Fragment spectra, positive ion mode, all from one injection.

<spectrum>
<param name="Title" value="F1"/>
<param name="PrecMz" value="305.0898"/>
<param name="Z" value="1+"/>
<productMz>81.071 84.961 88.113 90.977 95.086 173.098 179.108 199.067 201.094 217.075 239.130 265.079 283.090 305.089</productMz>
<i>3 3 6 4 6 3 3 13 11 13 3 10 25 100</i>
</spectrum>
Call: Tentative composition C16H14N2NaO3+. Retention time: 3.6 min.

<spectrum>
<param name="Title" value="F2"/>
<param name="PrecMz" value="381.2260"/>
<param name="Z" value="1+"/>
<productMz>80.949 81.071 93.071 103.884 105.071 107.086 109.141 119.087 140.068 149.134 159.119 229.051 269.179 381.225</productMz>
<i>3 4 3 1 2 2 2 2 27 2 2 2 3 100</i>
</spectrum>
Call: Tentative composition C21H33O6+. This scan alone may not settle the call. Retention time: 3.6 min.

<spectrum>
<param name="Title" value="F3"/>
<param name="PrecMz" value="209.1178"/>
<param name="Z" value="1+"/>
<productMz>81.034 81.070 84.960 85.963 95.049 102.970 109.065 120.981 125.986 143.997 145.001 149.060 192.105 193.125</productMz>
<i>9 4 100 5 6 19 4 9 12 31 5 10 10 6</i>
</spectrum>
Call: Tentative composition C12H17O3+. Another ion of the same compound would help confirm this. Much of the strong signal is not assigned to this ion. Retention time: 3.6 min.

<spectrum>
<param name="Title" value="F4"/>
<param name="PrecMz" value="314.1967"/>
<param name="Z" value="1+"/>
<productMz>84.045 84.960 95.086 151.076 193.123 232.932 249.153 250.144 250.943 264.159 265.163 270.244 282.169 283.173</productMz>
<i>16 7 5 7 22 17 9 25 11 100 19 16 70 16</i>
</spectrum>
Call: Tentative composition C16H28NO5+. Retention time: 3.7 min.
Peak assignments: 84.045 C4H6NO+; 95.086 C7H11+; 151.076 C9H11O2+; 193.123 C12H17O2+; 250.144 C14H20NO3+ (C2H8O2 lost); 264.159 C15H22NO3+ (CH6O2 lost); 282.169 C15H24NO4+ (CH4O lost)

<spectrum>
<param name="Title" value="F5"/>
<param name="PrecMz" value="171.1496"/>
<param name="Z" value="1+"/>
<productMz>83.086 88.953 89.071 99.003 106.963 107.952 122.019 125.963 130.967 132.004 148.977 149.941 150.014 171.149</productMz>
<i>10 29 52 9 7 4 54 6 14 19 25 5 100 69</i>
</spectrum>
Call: Tentative composition C9H19N2O+. This spectrum alone may not be enough to confirm it. Much of the strong signal is not assigned to this ion. Retention time: 3.6 min.

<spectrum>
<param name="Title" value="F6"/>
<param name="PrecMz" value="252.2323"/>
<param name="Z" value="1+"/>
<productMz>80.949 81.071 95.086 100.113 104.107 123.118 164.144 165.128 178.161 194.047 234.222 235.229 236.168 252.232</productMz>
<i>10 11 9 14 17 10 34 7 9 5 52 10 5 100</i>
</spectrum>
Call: Likely formula C16H29NO ([M+H]+, ion C16H30NO+). Retention time: 3.7 min.
Peak assignments: 81.071 C6H9+; 95.086 C7H11+; 104.107 C5H14NO+; 164.144 C11H18N+ (C5H12O lost); 165.128 C11H17O+ (C5H13N lost); 234.222 C16H28N+ (H2O lost); 252.232 C16H30NO+ (precursor)

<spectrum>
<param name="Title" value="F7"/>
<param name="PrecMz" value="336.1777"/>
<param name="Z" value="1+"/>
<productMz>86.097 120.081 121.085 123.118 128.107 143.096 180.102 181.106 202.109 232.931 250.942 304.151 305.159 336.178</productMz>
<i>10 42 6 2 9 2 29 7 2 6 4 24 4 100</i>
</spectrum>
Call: Tentative composition C16H27NNaO5+. Another ion of the same compound would help confirm this. Retention time: 3.7 min.
Peak assignments: 86.097 C5H12N+; 120.081 C8H10N+; 128.107 C7H14NO+; 180.102 C10H14NO2+; 304.151 C15H23NNaO4+ (CH4O lost); 305.159 C15H24NNaO4+•; 336.178 C16H27NNaO5+ (precursor)

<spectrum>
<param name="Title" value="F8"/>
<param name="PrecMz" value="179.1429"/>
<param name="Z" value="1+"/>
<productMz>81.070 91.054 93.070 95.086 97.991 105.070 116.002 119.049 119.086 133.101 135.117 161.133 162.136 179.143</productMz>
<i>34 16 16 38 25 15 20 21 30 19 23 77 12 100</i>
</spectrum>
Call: Likely formula C12H18O ([M+H]+, ion C12H19O+). Retention time: 3.8 min.
Peak assignments: 81.070 C6H9+ (C6H10O lost); 91.054 C7H7+ (C5H12O lost); 93.070 C7H9+ (C5H10O lost); 95.086 C7H11+ (C5H8O lost); 105.070 C8H9+ (C4H10O lost); 119.086 C9H11+ (C3H8O lost); 133.101 C10H13+ (C2H6O lost); 135.117 C10H15+ (C2H4O lost); 161.133 C12H17+ (H2O lost); 179.143 C12H19O+ (precursor)

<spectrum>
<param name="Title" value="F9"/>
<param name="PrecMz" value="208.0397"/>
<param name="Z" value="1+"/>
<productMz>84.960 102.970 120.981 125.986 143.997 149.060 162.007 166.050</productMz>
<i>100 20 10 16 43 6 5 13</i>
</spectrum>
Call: Probably not a sample metabolite as such: calcium adduct ion, CaC7H10N3O2+. Retention time: 3.7 min.

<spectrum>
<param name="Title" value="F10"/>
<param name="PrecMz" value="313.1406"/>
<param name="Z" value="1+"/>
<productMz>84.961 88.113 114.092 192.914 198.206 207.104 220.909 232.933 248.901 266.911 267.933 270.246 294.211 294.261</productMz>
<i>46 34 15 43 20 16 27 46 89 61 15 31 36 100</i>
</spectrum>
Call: Tentative composition C17H22NaO4+. Another ion of the same compound would help confirm this. Much of the strong signal is not assigned to this ion. Retention time: 3.8 min.

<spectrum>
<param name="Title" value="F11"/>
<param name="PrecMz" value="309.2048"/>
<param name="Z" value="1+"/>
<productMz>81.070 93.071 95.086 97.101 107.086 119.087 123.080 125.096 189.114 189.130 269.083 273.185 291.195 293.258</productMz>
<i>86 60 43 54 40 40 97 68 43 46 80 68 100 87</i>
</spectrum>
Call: Tentative composition C18H29O4+. This scan alone may not settle the call. Retention time: 3.8 min.

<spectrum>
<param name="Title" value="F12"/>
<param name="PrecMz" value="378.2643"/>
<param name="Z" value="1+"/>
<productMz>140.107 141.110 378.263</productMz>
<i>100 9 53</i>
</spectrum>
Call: Tentative composition C22H36NO4+. This scan alone may not settle the call. Retention time: 3.8 min.
Peak assignments: 140.107 C8H14NO+; 378.263 C22H36NO4+ (precursor)

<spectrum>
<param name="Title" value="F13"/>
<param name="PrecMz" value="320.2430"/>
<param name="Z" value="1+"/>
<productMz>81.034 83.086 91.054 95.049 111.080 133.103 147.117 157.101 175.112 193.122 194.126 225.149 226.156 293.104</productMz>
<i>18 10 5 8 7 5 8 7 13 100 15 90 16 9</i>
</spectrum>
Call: Tentative composition C16H34NO5+. This spectrum alone may not be enough to confirm it. Retention time: 3.8 min.
Peak assignments: 81.034 C5H5O+; 83.086 C6H11+; 91.054 C7H7+; 95.049 C6H7O+; 111.080 C7H11O+; 147.117 C11H15+; 157.101 C12H13+; 175.112 C12H15O+; 225.149 C13H21O3+ (C3H13NO2 lost)

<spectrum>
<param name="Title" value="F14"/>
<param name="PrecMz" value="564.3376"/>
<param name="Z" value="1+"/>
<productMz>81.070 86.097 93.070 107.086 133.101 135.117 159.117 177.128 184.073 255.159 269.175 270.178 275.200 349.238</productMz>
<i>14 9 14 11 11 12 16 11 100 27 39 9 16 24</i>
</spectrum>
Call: By mass alone: 159.117 C12H15+, 135.117 C10H15+, 133.101 C10H13+, 107.086 C8H11+, 93.070 C7H9+, 86.097 C5H12N+, 81.070 C6H9+. Retention time: 3.8 min.

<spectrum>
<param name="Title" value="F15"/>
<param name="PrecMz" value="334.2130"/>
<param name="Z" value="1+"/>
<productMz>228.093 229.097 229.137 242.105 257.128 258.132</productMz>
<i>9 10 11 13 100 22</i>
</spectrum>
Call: Tentative composition C18H28N3O3+. Retention time: 3.6 min.
Peak assignments: 257.128 C15H17N2O2+ (C3H11NO lost)

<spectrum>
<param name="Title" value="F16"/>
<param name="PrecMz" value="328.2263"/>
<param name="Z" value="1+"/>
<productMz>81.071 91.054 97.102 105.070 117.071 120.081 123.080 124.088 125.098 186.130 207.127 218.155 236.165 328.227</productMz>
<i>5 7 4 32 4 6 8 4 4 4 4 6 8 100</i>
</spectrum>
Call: Candidate ion formulas, none certain: C21H30NO2+ 0.90. The first would be C21H29NO2 as [M+H]+. If C21H30NO2+: main product ions: 236.165 C14H22NO2+, 218.155 C14H20NO+, 123.080 C8H11O+, 120.081 C8H10N+, 105.070 C8H9+, 97.102 C7H13+, 91.054 C7H7+, 81.071 C6H9+. Retention time: 3.8 min.

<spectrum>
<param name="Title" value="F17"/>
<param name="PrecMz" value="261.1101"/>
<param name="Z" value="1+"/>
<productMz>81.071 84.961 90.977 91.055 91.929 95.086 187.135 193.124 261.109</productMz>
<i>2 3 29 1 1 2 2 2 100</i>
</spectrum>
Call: Tentative composition C13H18NaO4+. Another ion of the same compound would help confirm this. Retention time: 3.7 min.

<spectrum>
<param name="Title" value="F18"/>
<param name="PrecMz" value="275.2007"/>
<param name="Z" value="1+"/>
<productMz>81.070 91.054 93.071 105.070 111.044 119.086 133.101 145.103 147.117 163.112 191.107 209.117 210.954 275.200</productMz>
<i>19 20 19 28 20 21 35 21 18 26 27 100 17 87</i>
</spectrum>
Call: Composition C18H27O2+; not identified further. This scan alone may not settle the call. Retention time: 3.6 min.
Peak assignments: 81.070 C6H9+; 91.054 C7H7+; 93.071 C7H9+; 105.070 C8H9+; 111.044 C6H7O2+; 119.086 C9H11+; 133.101 C10H13+; 147.117 C11H15+; 163.112 C11H15O+; 191.107 C12H15O2+ (C6H12 lost); 275.200 C18H27O2+ (precursor)

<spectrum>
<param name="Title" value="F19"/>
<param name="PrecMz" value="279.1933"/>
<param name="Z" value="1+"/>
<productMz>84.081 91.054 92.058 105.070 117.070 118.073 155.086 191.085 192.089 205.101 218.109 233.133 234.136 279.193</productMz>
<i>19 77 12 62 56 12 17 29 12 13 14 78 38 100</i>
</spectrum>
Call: Composition C20H24N+; not identified further. What was isolated is the M+1 isotope of that ion. Retention time: 3.8 min.

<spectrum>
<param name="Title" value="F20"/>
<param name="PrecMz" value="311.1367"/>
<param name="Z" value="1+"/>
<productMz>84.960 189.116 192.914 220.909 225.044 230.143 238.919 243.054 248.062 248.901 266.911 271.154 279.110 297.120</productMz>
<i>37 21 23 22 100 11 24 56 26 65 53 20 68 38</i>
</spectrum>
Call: Composition C16H20N2NaO3+; not identified further. Another ion of the same compound would help confirm this. Much of the strong signal is not assigned to this ion. Retention time: 3.6 min.

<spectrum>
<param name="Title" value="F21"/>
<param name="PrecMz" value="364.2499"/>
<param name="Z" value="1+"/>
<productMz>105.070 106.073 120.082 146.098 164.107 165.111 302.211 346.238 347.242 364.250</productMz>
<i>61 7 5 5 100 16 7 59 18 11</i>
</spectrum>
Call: Tentative composition C21H34NO4+. Retention time: 3.7 min.
Peak assignments: 105.070 C8H9+; 164.107 C10H14NO+; 302.211 C19H28NO2+ (C2H6O2 lost); 346.238 C21H32NO3+ (H2O lost); 364.250 C21H34NO4+ (precursor)

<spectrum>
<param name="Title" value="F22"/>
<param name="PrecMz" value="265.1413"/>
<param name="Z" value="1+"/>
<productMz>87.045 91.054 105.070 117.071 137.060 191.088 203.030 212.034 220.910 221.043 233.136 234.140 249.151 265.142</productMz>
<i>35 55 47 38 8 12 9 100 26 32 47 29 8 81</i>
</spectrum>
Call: Tentative composition C13H22NaO4+. This scan alone may not settle the call. Retention time: 3.7 min.

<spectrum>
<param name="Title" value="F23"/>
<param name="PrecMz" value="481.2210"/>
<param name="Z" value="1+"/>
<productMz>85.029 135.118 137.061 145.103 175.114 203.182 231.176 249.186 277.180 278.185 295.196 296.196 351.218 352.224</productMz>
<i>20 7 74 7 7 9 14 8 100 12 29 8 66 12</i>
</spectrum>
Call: By mass alone: 85.029 C4H5O2+. Retention time: 3.6 min.

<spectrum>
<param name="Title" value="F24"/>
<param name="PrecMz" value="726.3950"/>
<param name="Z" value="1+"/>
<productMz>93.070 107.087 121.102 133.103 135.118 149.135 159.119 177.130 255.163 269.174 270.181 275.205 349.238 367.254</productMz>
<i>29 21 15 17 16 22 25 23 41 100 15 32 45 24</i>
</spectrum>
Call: Tentative composition C33H60NO16+. This scan alone may not settle the call. Retention time: 3.6 min.
Peak assignments: 93.070 C7H9+; 255.163 C17H21NO+•; 269.174 C15H25O4+; 349.238 C21H33O4+

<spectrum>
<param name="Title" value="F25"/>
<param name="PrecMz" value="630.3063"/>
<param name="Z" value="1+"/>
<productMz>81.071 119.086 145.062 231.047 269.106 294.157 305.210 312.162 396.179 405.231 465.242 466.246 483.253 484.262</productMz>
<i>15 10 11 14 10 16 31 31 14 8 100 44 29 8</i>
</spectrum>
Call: By mass alone: 119.086 C9H11+, 81.071 C6H9+. Retention time: 3.8 min.

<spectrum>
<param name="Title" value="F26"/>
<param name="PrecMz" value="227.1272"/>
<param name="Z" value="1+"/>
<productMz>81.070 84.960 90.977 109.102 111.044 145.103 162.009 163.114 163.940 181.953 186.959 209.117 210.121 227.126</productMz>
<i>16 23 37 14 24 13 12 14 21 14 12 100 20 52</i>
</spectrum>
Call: Precursor loses H2O to 209.117, C6H10O4 to 81.070. By mass alone: 111.044 C6H7O2+, 81.070 C6H9+. Retention time: 3.6 min.

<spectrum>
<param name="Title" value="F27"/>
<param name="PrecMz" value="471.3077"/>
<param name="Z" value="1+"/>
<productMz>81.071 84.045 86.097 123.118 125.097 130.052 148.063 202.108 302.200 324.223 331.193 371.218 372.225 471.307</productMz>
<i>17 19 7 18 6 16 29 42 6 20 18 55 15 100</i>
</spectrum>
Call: Tentative composition C24H43N2O7+. This scan alone may not settle the call. Retention time: 3.7 min.
Peak assignments: 81.071 C6H9+; 84.045 C4H6NO+; 86.097 C5H12N+; 125.097 C8H13O+; 130.052 C8H6N2+•; 148.063 C8H8N2O+•; 202.108 C9H16NO4+; 371.218 C18H31N2O6+; 372.225 C18H32N2O6+•; 471.307 C24H43N2O7+ (precursor)

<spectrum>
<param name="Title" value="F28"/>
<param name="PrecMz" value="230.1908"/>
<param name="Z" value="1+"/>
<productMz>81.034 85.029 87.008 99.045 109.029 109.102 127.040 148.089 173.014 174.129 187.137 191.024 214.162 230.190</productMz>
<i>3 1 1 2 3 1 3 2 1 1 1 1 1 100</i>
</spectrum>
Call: Precursor loses C4H8 to 174.129. By mass alone: 109.102 C8H13+. Retention time: 3.6 min.

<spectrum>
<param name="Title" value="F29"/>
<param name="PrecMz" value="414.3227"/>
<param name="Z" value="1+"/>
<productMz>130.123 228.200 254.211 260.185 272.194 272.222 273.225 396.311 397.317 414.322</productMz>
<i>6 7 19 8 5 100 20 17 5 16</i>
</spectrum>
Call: Tentative composition C23H44NO5+. This scan alone may not settle the call. Retention time: 3.7 min.
Peak assignments: 130.123 C7H16NO+; 254.211 C15H28NO2+; 260.185 C13H26NO4+; 272.222 C15H30NO3+; 396.311 C23H42NO4+ (H2O lost); 414.322 C23H44NO5+ (precursor)

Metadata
Sample origin: Zea mays with Bacillus subtilis
MS platform: Q-Exactive
Preparation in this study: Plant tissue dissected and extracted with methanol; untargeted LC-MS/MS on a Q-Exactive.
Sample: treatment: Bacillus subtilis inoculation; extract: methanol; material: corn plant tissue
Study: Corn-Bacillus Interaction V
